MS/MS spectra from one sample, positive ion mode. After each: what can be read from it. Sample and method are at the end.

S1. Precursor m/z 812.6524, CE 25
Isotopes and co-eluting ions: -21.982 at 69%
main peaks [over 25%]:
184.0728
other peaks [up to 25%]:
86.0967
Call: Tentative composition C47H91NO7P+. Elutes at 12.7 min.
Fragment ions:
- m/z 86.0967 C5H12N+
- m/z 184.0728 C5H15NO4P+

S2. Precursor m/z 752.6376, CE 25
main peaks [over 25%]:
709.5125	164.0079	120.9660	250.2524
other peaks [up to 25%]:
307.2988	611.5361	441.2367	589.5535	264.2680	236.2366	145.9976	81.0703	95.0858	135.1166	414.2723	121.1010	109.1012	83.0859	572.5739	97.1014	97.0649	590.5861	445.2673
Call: Tentative composition C45H86NO7+. This ion alone may not settle the call. Much of the strong signal is not assigned to this ion. The spectrum may be mixed. Elutes at 12.7 min.

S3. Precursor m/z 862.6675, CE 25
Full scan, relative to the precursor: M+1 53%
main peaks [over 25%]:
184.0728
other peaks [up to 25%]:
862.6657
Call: Ion C51H93NO7P+, likely [M+H]+ of C51H92NO7P; structure open. Likely class: Glycerophospholipids. Confidence 0.88. Elutes at 12.7 min.
Fragment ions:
- m/z 184.0728 C5H15NO4P+
- m/z 862.6657 precursor

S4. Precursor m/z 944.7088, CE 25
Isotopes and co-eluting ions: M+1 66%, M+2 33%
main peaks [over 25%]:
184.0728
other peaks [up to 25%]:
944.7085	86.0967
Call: Ion C56H99NO8P+, likely [M+H]+ of C56H98NO8P; structure open. Confidence 0.90. Elutes at 12.6 min.
Fragment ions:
- m/z 86.0967 C5H12N+
- m/z 184.0728 C5H15NO4P+
- m/z 944.7085 precursor

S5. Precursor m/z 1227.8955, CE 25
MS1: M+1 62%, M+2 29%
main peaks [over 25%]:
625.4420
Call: Composition C74H124NaO12+; not identified further. This ion alone may not settle the call. Much of the strong signal is not assigned to this ion. Elutes at 12.6 min.

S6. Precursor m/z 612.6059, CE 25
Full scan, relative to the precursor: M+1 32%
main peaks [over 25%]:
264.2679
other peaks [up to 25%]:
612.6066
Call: Tentatively the lipid Cer 42:2;O2 (C42H81NO3, [M+H-2H2O]+). This ion alone may not settle the call. Confidence 0.54. Elutes at 12.6 min.
Fragment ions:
- m/z 264.2679 C18H34N+
- m/z 612.6066 precursor

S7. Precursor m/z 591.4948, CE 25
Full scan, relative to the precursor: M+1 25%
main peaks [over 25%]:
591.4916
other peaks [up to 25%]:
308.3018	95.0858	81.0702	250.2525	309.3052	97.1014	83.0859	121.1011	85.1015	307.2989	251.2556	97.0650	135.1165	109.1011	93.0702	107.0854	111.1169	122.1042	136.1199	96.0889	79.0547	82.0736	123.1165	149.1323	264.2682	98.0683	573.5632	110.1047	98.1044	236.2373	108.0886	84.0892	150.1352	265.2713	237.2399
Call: Fragments with one fitting formula: 149.1323 C11H17+, 135.1165 C10H15+, 123.1165 C9H15+, 121.1011 C9H13+, 111.1169 C8H15+, 109.1011 C8H13+, 107.0854 C8H11+, 97.1014 C7H13+, 97.0650 C6H9O+, 95.0858 C7H11+, 93.0702 C7H9+, 85.1015 C6H13+, 83.0859 C6H11+, 81.0702 C6H9+, 79.0547 C6H7+. Elutes at 12.6 min.

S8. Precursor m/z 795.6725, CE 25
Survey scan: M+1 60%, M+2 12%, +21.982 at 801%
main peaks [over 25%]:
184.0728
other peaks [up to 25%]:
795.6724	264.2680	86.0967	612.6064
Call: Tentatively the lipid SM 42:2;O2 (C47H93N2O6P, [M+H-H2O]+). This ion alone may not settle the call. Confidence 0.56. Elutes at 12.7 min.
Fragment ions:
- m/z 86.0967 C5H12N+
- m/z 184.0728 C5H15NO4P+
- m/z 264.2680 C18H34N+
- m/z 612.6064 C42H78NO+
- m/z 795.6724 precursor

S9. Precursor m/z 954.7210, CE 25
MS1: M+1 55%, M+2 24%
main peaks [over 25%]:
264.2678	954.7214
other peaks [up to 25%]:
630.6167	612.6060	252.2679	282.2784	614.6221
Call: Tentatively the lipid Hex2Cer 42:2;O2 (C54H101NO13, [M+H-H2O]+). Confidence 0.60. Elutes at 12.7 min.
Fragment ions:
- m/z 252.2679 C17H34N+
- m/z 264.2678 C18H34N+
- m/z 282.2784 C18H36NO+
- m/z 614.6221 C42H80NO+
- m/z 630.6167 C42H80NO2+
- m/z 954.7214 precursor

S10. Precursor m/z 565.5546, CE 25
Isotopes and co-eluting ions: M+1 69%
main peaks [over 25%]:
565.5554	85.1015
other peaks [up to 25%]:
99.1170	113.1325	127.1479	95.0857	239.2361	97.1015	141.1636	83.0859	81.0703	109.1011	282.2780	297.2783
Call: Candidate ion formulas, none certain: C37H73O3+ (score 0.86, explains 78%). If right, neutral C37H72O3, [M+H]+. Assuming C37H73O3+: main product ions: 297.2783 C19H37O2+, 239.2361 C16H31O+, 141.1636 C10H21+, 127.1479 C9H19+, 113.1325 C8H17+, 109.1011 C8H13+, 99.1170 C7H15+, 97.1015 C7H13+, 95.0857 C7H11+, 85.1015 C6H13+, 83.0859 C6H11+, 81.0703 C6H9+. Elutes at 12.7 min.

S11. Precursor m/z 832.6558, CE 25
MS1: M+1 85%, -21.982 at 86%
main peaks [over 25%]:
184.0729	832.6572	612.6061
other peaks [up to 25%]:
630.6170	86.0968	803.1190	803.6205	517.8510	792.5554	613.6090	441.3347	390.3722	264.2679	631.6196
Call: Tentative composition C50H91NO6P+. This ion alone may not settle the call. Confidence 0.68. Elutes at 12.7 min.
Fragment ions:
- m/z 86.0968 C5H12N+
- m/z 184.0729 C5H15NO4P+
- m/z 264.2679 C18H34N+
- m/z 390.3722 C26H48NO+
- m/z 441.3347 C22H50O6P+
- m/z 630.6170 C42H80NO2+
- m/z 832.6572 precursor

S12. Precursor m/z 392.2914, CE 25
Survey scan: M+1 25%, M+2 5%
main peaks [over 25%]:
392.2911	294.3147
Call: Tentative composition C20H43NO4P+. May be an in-source fragment. Confidence 0.65. Elutes at 12.7 min.
Fragment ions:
- m/z 294.3147 C20H40N+ (loss of H3PO4)
- m/z 392.2911 precursor

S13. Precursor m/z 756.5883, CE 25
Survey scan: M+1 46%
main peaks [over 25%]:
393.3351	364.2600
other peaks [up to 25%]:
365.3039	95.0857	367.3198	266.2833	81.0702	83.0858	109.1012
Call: Composition C43H83NO7P+; not identified further. Elutes at 12.7 min.

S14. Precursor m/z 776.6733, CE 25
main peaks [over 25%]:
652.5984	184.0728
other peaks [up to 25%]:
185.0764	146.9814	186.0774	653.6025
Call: Tentative composition C44H92N2O6P+. The selected precursor is its M+1 isotope peak. The spectrum may be mixed. Elutes at 12.7 min.

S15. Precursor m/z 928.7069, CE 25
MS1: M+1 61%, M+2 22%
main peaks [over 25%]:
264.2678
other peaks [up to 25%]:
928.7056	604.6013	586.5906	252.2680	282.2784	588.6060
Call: Tentatively the lipid Hex2Cer 40:1;O2 (C52H99NO13, [M+H-H2O]+). Confidence 0.69. Elutes at 12.7 min.
Fragment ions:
- m/z 252.2680 C17H34N+
- m/z 264.2678 C18H34N+
- m/z 282.2784 C18H36NO+
- m/z 586.5906 C40H76NO+
- m/z 604.6013 C40H78NO2+
- m/z 928.7056 precursor

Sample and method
Sample origin: Homo sapiens
MS platform: ABI Sciex 6600 TripleTOF
Study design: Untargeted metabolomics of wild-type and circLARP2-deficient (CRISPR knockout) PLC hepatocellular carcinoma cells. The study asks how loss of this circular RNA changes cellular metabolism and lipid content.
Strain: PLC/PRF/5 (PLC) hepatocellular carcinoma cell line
Genotype: circLARP2 knockout
Material: Cultured cells
Sample: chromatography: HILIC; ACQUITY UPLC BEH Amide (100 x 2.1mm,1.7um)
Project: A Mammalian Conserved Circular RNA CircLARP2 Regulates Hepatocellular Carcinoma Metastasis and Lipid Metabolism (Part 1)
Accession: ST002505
